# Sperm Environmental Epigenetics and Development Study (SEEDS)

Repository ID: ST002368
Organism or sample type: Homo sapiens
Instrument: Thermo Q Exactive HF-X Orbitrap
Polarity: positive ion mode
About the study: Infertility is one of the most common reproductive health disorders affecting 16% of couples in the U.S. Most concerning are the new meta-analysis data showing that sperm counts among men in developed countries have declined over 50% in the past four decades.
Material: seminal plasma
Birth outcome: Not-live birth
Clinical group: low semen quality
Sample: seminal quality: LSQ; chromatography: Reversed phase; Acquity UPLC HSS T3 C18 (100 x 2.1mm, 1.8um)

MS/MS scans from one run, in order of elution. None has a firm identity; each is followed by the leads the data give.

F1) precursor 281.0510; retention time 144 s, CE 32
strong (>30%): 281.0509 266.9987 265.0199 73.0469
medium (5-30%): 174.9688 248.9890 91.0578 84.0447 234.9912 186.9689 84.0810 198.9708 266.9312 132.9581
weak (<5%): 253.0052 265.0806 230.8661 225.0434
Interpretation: Likely siloxane background ion.

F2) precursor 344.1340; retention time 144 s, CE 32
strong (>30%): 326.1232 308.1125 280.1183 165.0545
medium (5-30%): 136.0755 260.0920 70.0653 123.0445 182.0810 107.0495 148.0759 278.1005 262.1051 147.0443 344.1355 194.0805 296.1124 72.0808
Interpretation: Likely N-Fructosyl tyrosine, O=C(O)C(Cc1ccc(O)cc1)NCC1(O)OC(CO)C(O)C1O or a close isomer (C15H21NO8, [M+H]+). Likely class: Carboxylic acids and derivatives.
Annotated peaks: 344.1355 = precursor; 326.1232 = C15H20NO7+ loss of H2O; 308.1125 = C15H18NO6+ loss of 2 H2O; 296.1124 = C14H18NO6+ loss of CH4O2; 280.1183 = C14H18NO5+ loss of CH2O2 + H2O; 260.0920 = C14H14NO4+ loss of CH8O4; 194.0805 = C10H12NO3+ loss of C5H10O5; 182.0810 = C9H12NO3+ loss of C6H10O5; 165.0545 = C9H9O3+ loss of C6H13NO5; 148.0759 = C9H10NO+ loss of C6H12O7; 147.0443 = C9H7O2+ loss of C6H15NO6; 136.0755 = C8H10NO+; 123.0445 = C7H7O2+; 107.0495 = C7H7O+; 72.0808 = C4H10N+; 70.0653 = C4H8N+
Ranked candidates for C15H21NO8 [M+H]+: N-(1-deoxy-fructopyranos-1-yl)-tyrosine betaine, O=C(O)C(Cc1ccc(O)cc1)NCC1(O)OCC(O)C(O)C1O, p=18%; N-Fructosyl tyrosine, O=C(O)C(Cc1ccc(O)cc1)NCC1(O)OC(CO)C(O)C1O, p=17%; O=C(O)C(Cc1ccc(O)cc1)NCC(=O)C(O)C(O)C(O)CO, p=3%; other, p=62%

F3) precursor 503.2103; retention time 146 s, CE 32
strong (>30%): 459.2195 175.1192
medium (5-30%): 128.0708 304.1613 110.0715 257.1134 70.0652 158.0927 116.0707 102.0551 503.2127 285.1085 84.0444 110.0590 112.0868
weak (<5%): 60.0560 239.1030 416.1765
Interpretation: Best ion formula, uncertain: C19H31N6O10+.
Annotated peaks: 503.2127 = precursor; 459.2195 = C18H31N6O8+ loss of CO2; 416.1765 = C16H26N5O8+ loss of C3H5NO2; 304.1613 = C11H22N5O5+ loss of C8H9NO5; 285.1085 = C12H17N2O6+; 257.1134 = C11H17N2O5+; 239.1030 = C11H15N2O4+; 175.1192 = C6H15N4O2+; 158.0927 = C6H12N3O2+; 128.0708 = C6H10NO2+; 116.0707 = C5H10NO2+; 112.0868 = C5H10N3+; 110.0715 = C5H8N3+; 102.0551 = C4H8NO2+; 84.0444 = C4H6NO+; 70.0652 = C4H8N+

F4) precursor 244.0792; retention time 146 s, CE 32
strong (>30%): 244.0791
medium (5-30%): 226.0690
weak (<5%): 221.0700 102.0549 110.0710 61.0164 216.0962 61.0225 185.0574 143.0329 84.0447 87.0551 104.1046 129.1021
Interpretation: Ion C8H15NNaO6+, likely [M+Na]+ of C8H15NO6; structure open. Likely class: Organooxygen compounds. A better scan would help confirm this.
Annotated peaks: 244.0791 = precursor; 226.0690 = C8H13NNaO5+ loss of H2O; 102.0549 = C4H8NO2+ loss of C4H7NaO4; 84.0447 = C4H6NO+ loss of C4H9NaO5
Ranked candidates for C8H15NO6 [M+Na]+: N-Acetyl-D-Mannosamine, CC(=O)NC(C=O)C(O)C(O)C(O)CO, p=8%; N-acetylglucosamine, CC(=O)NC1C(O)OC(CO)C(O)C1O, p=5%; other, p=87%

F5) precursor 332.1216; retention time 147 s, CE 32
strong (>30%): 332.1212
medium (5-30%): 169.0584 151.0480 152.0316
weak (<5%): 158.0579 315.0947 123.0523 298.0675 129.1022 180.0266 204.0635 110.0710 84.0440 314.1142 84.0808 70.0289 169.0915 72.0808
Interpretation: Likely tyrosylglutamine, NC(=O)CCC(NC(=O)C(N)Cc1ccc(O)cc1)C(=O)O or a close isomer (C14H19N3O5, [M+Na]+). Likely class: Carboxylic acids and derivatives.
Annotated peaks: 332.1212 = precursor; 315.0947 = C14H16N2NaO5+ loss of NH3; 204.0635 = C9H11NNaO3+ loss of C5H8N2O2; 180.0266 = C6H7NNaO4+ loss of C8H12N2O; 169.0584 = C5H10N2NaO3+ loss of C9H9NO2; 158.0579 = C8H9NNaO+ loss of C6H10N2O4; 152.0316 = C5H7NNaO3+ loss of C9H12N2O2; 151.0480 = C5H8N2NaO2+ loss of C9H11NO3; 129.1022 = C6H13N2O+; 123.0523 = C4H8N2NaO+; 110.0710 = C5H8N3+; 84.0808 = C5H10N+; 84.0440 = C4H6NO+; 72.0808 = C4H10N+; 70.0289 = C3H4NO+
Ranked candidates for C14H19N3O5 [M+Na]+: tyrosylglutamine, NC(=O)CCC(NC(=O)C(N)Cc1ccc(O)cc1)C(=O)O, p=73%; other, p=27%

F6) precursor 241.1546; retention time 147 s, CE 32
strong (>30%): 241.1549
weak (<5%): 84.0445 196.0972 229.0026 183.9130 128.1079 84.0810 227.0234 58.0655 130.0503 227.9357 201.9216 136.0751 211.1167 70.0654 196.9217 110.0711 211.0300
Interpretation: Best ion formula, uncertain: C12H21N2O3+.
Annotated peaks: 241.1549 = precursor; 196.0972 = C10H14NO3+ loss of C2H7N; 136.0751 = C8H10NO+ loss of C4H11NO2; 130.0503 = C5H8NO3+ loss of C7H13N; 128.1079 = C7H14NO+ loss of C5H7NO2; 84.0810 = C5H10N+ loss of C7H11NO3; 84.0445 = C4H6NO+ loss of C8H15NO2; 70.0654 = C4H8N+ loss of C8H13NO3; 58.0655 = C3H8N+ loss of C9H13NO3

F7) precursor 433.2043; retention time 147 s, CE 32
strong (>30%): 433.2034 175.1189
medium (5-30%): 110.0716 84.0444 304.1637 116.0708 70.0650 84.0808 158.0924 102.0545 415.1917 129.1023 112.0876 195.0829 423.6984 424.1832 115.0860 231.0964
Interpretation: [M+H]+ of C16H28N6O8; a weak lead is glutamylglutamylarginine, NC(N)=NCCCC(NC(=O)C(CCC(=O)O)NC(=O)C(N)CCC(=O)O)C(=O)O or something close to it. Likely class: Polypeptides.
Annotated peaks: 433.2034 = precursor; 231.0964 = C7H13N5O4+•; 175.1189 = C6H15N4O2+; 158.0924 = C6H12N3O2+; 129.1023 = C6H13N2O+; 116.0708 = C5H10NO2+; 115.0860 = C5H11N2O+; 112.0876 = C5H10N3+; 110.0716 = C5H8N3+; 102.0545 = C4H8NO2+; 84.0808 = C5H10N+; 84.0444 = C4H6NO+; 70.0650 = C4H8N+
Ranked candidates for C16H28N6O8 [M+H]+: glutamylglutamylarginine, NC(N)=NCCCC(NC(=O)C(CCC(=O)O)NC(=O)C(N)CCC(=O)O)C(=O)O, p=43%; other, p=57%

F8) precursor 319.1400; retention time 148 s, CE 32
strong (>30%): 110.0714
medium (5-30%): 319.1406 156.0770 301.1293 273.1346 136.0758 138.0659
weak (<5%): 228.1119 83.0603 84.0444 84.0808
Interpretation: [M+H]+ of C15H18N4O4; a weak lead is histidyltyrosine, NC(Cc1cnc[nH]1)C(=O)NC(Cc1ccc(O)cc1)C(=O)O or something close to it. Likely class: Carboxylic acids and derivatives.
Annotated peaks: 319.1406 = precursor; 301.1293 = C15H17N4O3+ loss of H2O; 273.1346 = C14H17N4O2+ loss of CH2O2; 156.0770 = C6H10N3O2+ loss of C9H9NO2; 138.0659 = C6H8N3O+ loss of C9H11NO3; 136.0758 = C8H10NO+ loss of C7H9N3O3; 110.0714 = C5H8N3+
Ranked candidates for C15H18N4O4 [M+H]+: histidyltyrosine, NC(Cc1cnc[nH]1)C(=O)NC(Cc1ccc(O)cc1)C(=O)O, p=35%; other, p=65%

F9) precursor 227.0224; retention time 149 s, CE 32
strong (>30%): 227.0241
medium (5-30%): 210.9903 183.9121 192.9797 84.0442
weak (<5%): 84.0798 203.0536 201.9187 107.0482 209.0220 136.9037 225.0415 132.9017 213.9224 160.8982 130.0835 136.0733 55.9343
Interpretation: Likely metal adduct ion. The spectrum may be mixed.

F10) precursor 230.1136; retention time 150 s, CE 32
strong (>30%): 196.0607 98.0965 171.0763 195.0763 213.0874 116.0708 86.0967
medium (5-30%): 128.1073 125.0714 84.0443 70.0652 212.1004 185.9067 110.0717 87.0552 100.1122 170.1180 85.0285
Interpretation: Ion C9H16N3O4+, likely [M+H]+ of C9H15N3O4; structure open. Likely class: Carboxylic acids and derivatives.
Annotated peaks: 213.0874 = C9H13N2O4+ loss of NH3; 195.0763 = C9H11N2O3+ loss of H2O + NH3; 171.0763 = C7H11N2O3+ loss of C2H5NO; 128.1073 = C7H14NO+ loss of C2H2N2O3; 125.0714 = C6H9N2O+ loss of C3H7NO3; 116.0708 = C5H10NO2+ loss of C4H6N2O2; 110.0717 = C5H8N3+ loss of C4H8O4; 100.1122 = C6H14N+ loss of C3H2N2O4; 98.0965 = C6H12N+ loss of C3H4N2O4; 87.0552 = C3H7N2O+ loss of C6H9NO3; 86.0967 = C5H12N+ loss of C4H4N2O4; 85.0285 = C4H5O2+ loss of C5H11N3O2; 84.0443 = C4H6NO+ loss of C5H10N2O3; 70.0652 = C4H8N+ loss of C5H8N2O4
Ranked candidates for C9H15N3O4 [M+H]+: asparagylproline, NC(=O)CC(N)C(=O)N1CCCC1C(=O)O, p=15%; other, p=85%

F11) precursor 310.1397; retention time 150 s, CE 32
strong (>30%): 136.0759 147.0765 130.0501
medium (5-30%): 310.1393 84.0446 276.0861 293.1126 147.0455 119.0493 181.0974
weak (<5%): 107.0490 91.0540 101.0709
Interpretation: Likely tyrosylglutamine, NC(=O)CCC(NC(=O)C(N)Cc1ccc(O)cc1)C(=O)O or a close isomer (C14H19N3O5, [M+H]+). Likely class: Carboxylic acids and derivatives.
Annotated peaks: 310.1393 = precursor; 293.1126 = C14H17N2O5+ loss of NH3; 181.0974 = C9H13N2O2+ loss of C5H7NO3; 147.0765 = C5H11N2O3+ loss of C9H9NO2; 136.0759 = C8H10NO+ loss of C6H10N2O4; 130.0501 = C5H8NO3+ loss of C9H12N2O2; 119.0493 = C8H7O+ loss of C6H13N3O4; 84.0446 = C4H6NO+
Ranked candidates for C14H19N3O5 [M+H]+: tyrosylglutamine, NC(=O)CCC(NC(=O)C(N)Cc1ccc(O)cc1)C(=O)O, p=77%; other, p=23%

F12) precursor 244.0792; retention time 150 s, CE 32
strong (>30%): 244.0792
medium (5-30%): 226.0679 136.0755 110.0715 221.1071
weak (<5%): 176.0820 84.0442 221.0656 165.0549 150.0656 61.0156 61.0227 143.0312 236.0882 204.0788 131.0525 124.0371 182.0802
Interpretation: The ion is C8H15NNaO6+. A better scan would help confirm this.

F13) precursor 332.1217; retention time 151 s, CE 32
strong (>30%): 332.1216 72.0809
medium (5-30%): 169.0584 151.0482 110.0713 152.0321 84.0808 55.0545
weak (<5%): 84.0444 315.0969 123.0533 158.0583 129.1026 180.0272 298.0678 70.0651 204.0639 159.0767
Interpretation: [M+Na]+ of C14H19N3O5; a weak lead is tyrosylglutamine, NC(=O)CCC(NC(=O)C(N)Cc1ccc(O)cc1)C(=O)O or something close to it. Likely class: Carboxylic acids and derivatives. The spectrum may be mixed.
Annotated peaks: 332.1216 = precursor; 204.0639 = C9H11NNaO3+ loss of C5H8N2O2; 180.0272 = C6H7NNaO4+ loss of C8H12N2O; 169.0584 = C5H10N2NaO3+ loss of C9H9NO2; 159.0767 = C6H11N2O3+ loss of C8H8NNaO2; 158.0583 = C8H9NNaO+ loss of C6H10N2O4; 152.0321 = C5H7NNaO3+ loss of C9H12N2O2; 151.0482 = C5H8N2NaO2+ loss of C9H11NO3; 129.1026 = C6H13N2O+; 123.0533 = C4H8N2NaO+; 110.0713 = C5H8N3+; 84.0808 = C5H10N+; 84.0444 = C4H6NO+; 72.0809 = C4H10N+; 70.0651 = C4H8N+; 55.0545 = C4H7+
Ranked candidates for C14H19N3O5 [M+Na]+: tyrosylglutamine, NC(=O)CCC(NC(=O)C(N)Cc1ccc(O)cc1)C(=O)O, p=56%; NC(=O)CCC(N)C(=O)OC(=O)C(N)Cc1ccc(O)cc1, p=4%; other, p=40%

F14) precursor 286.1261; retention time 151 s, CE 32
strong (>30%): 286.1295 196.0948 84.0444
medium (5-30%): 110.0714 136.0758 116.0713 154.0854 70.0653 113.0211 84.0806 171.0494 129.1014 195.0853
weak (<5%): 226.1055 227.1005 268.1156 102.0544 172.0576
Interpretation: Mass differences fit H2O to 268.1156, C2H4O2 to 226.1055. By mass alone: 136.0758 C8H10NO+, 116.0713 C5H10NO2+, 110.0714 C5H8N3+, 84.0806 C5H10N+, 84.0444 C4H6NO+, 70.0653 C4H8N+. Often a marker: 136.0758 (tyrosine immonium), 110.0714 (histidine immonium), 84.0806 (lysine or pipecolate immonium); isomers are possible.

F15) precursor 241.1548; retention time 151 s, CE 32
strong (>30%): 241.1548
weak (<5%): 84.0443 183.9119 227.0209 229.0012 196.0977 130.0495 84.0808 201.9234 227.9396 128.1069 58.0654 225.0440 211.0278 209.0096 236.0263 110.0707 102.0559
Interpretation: Best ion formula, uncertain: C12H21N2O3+.

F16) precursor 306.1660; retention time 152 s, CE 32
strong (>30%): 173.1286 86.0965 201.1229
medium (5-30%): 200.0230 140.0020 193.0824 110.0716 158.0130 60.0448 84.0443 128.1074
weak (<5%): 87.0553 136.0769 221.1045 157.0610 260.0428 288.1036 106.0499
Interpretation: Ion C12H24N3O6+, likely [M+H]+ of C12H23N3O6; structure open. Likely class: Polypeptides.
Annotated peaks: 201.1229 = C9H17N2O3+ loss of C3H7NO3; 193.0824 = C6H13N2O5+ loss of C6H11NO; 173.1286 = C8H17N2O2+ loss of C4H7NO4; 128.1074 = C7H14NO+ loss of C5H10N2O5; 110.0716 = C5H8N3+ loss of C7H16O6; 87.0553 = C3H7N2O+; 86.0965 = C5H12N+; 84.0443 = C4H6NO+; 60.0448 = C2H6NO+
Ranked candidates for C12H23N3O6 [M+H]+: Ser-Leu-Ser, CC(C)CC(NC(=O)C(N)CO)C(=O)NC(CO)C(=O)O, p=16%; Ser-Ile-Ser, CCC(C)C(NC(=O)C(N)CO)C(=O)NC(CO)C(=O)O, p=4%; other, p=80%

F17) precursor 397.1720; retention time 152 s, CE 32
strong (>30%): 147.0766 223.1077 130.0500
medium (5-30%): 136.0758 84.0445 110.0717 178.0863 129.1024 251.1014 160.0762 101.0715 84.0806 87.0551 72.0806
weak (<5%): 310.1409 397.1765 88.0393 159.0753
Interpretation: Likely Ser-Tyr-Gln, NC(=O)CCC(NC(=O)C(Cc1ccc(O)cc1)NC(=O)C(N)CO)C(=O)O or a close isomer (C17H24N4O7, [M+H]+). Likely class: Polypeptides.
Annotated peaks: 397.1765 = precursor; 310.1409 = C14H20N3O5+ loss of C3H5NO2; 223.1077 = C11H15N2O3+ loss of C6H10N2O4; 178.0863 = C10H12NO2+; 160.0762 = C10H10NO+; 147.0766 = C5H11N2O3+; 136.0758 = C8H10NO+; 130.0500 = C5H8NO3+; 129.1024 = C6H13N2O+; 110.0717 = C5H8N3+; 101.0715 = C4H9N2O+; 88.0393 = C3H6NO2+; 87.0551 = C3H7N2O+; 84.0806 = C5H10N+; 84.0445 = C4H6NO+; 72.0806 = C4H10N+
Ranked candidates for C17H24N4O7 [M+H]+: Ser-Tyr-Gln, NC(=O)CCC(NC(=O)C(Cc1ccc(O)cc1)NC(=O)C(N)CO)C(=O)O, p=71%; other, p=29%

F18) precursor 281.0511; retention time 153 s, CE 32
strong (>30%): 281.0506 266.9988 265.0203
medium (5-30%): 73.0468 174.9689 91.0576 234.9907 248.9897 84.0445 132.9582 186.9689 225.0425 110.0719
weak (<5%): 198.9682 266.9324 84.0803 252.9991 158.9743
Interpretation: Likely siloxane background ion.

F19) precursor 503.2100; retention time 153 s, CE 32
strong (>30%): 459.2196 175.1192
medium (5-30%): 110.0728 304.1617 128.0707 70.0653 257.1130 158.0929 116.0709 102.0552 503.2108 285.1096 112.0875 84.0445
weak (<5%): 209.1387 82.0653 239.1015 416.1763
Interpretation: Best ion formula, uncertain: C19H31N6O10+.
Annotated peaks: 503.2108 = precursor; 459.2196 = C18H31N6O8+ loss of CO2; 304.1617 = C11H22N5O5+ loss of C8H9NO5; 257.1130 = C11H17N2O5+; 209.1387 = C9H21O5+; 175.1192 = C6H15N4O2+; 158.0929 = C6H12N3O2+; 128.0707 = C6H10NO2+; 116.0709 = C5H10NO2+; 112.0875 = C5H10N3+; 102.0552 = C4H8NO2+; 84.0445 = C4H6NO+; 82.0653 = C5H8N+; 70.0653 = C4H8N+

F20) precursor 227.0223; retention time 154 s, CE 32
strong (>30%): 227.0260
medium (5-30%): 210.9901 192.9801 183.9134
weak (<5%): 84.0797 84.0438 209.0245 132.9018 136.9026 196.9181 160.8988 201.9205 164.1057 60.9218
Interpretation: Likely inorganic or metal-containing ion.

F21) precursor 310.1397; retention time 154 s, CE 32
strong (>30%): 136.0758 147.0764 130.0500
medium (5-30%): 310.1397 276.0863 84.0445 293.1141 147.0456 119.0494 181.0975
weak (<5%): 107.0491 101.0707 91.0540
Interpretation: Likely tyrosylglutamine, NC(=O)CCC(NC(=O)C(N)Cc1ccc(O)cc1)C(=O)O or a close isomer (C14H19N3O5, [M+H]+). Likely class: Carboxylic acids and derivatives.
Annotated peaks: 310.1397 = precursor; 293.1141 = C14H17N2O5+ loss of NH3; 181.0975 = C9H13N2O2+ loss of C5H7NO3; 147.0764 = C5H11N2O3+ loss of C9H9NO2; 136.0758 = C8H10NO+ loss of C6H10N2O4; 130.0500 = C5H8NO3+ loss of C9H12N2O2; 119.0494 = C8H7O+ loss of C6H13N3O4; 84.0445 = C4H6NO+
Ranked candidates for C14H19N3O5 [M+H]+: tyrosylglutamine, NC(=O)CCC(NC(=O)C(N)Cc1ccc(O)cc1)C(=O)O, p=77%; other, p=23%

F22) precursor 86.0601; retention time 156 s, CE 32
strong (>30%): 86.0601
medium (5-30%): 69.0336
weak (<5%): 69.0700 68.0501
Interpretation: Ion C4H8NO+, likely [M+H]+ of C4H7NO; structure open.
Annotated peaks: 86.0601 = precursor; 69.0336 = C4H5O+ loss of NH3; 68.0501 = C4H6N+ loss of H2O
Ranked candidates: 2-Pyrrolidinone, OC1=NCCC1 as [M+H]+, p=27%; gamma-Aminobutyric acid, NCCCC(=O)O as [M+H-H2O]+, p=3%; other, p=70%

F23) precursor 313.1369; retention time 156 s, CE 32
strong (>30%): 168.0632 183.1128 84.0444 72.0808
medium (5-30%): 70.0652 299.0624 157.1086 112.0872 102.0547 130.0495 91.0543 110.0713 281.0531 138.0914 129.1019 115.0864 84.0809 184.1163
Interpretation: The ion is C12H22N2NaO6+. A better scan would help confirm this.
Annotated peaks: 183.1128 = C9H15N2O2+ loss of C3H7NaO4; 168.0632 = C6H11NNaO3+ loss of C6H11NO3; 138.0914 = C8H12NO+ loss of C4H10NNaO5; 130.0495 = C5H8NO3+ loss of C7H14NNaO3; 129.1019 = C6H13N2O+ loss of C6H9NaO5; 115.0864 = C5H11N2O+ loss of C7H11NaO5; 102.0547 = C4H8NO2+; 91.0543 = C7H7+; 84.0809 = C5H10N+; 84.0444 = C4H6NO+; 72.0808 = C4H10N+; 70.0652 = C4H8N+

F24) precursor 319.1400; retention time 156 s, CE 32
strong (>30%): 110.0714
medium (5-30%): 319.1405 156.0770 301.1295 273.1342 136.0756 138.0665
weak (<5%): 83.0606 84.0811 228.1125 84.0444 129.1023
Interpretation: [M+H]+ of C15H18N4O4; a weak lead is histidyltyrosine, NC(Cc1cnc[nH]1)C(=O)NC(Cc1ccc(O)cc1)C(=O)O or something close to it. Likely class: Carboxylic acids and derivatives.
Annotated peaks: 319.1405 = precursor; 301.1295 = C15H17N4O3+ loss of H2O; 273.1342 = C14H17N4O2+ loss of CH2O2; 156.0770 = C6H10N3O2+ loss of C9H9NO2; 138.0665 = C6H8N3O+ loss of C9H11NO3; 136.0756 = C8H10NO+ loss of C7H9N3O3; 110.0714 = C5H8N3+
Ranked candidates for C15H18N4O4 [M+H]+: histidyltyrosine, NC(Cc1cnc[nH]1)C(=O)NC(Cc1ccc(O)cc1)C(=O)O, p=35%; other, p=65%

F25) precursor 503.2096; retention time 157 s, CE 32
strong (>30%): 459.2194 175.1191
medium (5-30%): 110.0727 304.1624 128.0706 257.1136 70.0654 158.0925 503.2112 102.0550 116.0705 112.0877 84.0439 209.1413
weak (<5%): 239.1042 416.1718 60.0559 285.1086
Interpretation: Best ion formula, uncertain: C19H31N6O10+.
Annotated peaks: 503.2112 = precursor; 459.2194 = C18H31N6O8+ loss of CO2; 304.1624 = C11H22N5O5+ loss of C8H9NO5; 285.1086 = C12H17N2O6+; 257.1136 = C11H17N2O5+; 239.1042 = C12H11N6+; 175.1191 = C6H15N4O2+; 158.0925 = C6H12N3O2+; 128.0706 = C6H10NO2+; 116.0705 = C5H10NO2+; 112.0877 = C5H10N3+; 102.0550 = C4H8NO2+; 84.0439 = C4H6NO+; 70.0654 = C4H8N+
